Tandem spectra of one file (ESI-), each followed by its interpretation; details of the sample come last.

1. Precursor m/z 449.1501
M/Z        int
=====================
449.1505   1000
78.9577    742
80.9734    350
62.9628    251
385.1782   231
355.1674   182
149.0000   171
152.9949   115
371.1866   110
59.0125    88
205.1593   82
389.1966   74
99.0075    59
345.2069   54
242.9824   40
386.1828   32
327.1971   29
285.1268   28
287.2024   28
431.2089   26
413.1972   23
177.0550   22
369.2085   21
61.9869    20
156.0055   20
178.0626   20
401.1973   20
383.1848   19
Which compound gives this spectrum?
Ion formula probably C19H31O8P2-. Collision energy 27.5.

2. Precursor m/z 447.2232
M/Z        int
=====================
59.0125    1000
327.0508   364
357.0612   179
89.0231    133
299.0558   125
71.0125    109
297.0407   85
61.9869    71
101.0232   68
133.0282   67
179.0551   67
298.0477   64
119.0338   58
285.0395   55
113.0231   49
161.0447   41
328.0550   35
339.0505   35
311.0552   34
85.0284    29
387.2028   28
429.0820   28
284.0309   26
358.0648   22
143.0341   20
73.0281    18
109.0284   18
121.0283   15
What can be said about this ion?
Ion formula probably C21H35O10-. This spectrum alone may not be enough to confirm it. Collision energy 27.5.

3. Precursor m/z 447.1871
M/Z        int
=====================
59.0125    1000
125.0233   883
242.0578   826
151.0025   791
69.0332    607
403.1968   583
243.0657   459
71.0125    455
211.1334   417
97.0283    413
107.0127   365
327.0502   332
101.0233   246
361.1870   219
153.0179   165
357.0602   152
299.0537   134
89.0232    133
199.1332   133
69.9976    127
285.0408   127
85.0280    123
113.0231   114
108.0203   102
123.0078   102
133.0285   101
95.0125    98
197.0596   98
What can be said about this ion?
Losses from the precursor: C3H2O3 to 361.1870. Ion formula probably C20H31O11-. Collision energy 27.5.

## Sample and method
Organism listed for the study: Passiflora edulis
MS platform: Q Exactive
Data set: Reference metabolome of Passiflora edulis, several tissues, redundant spectra removed
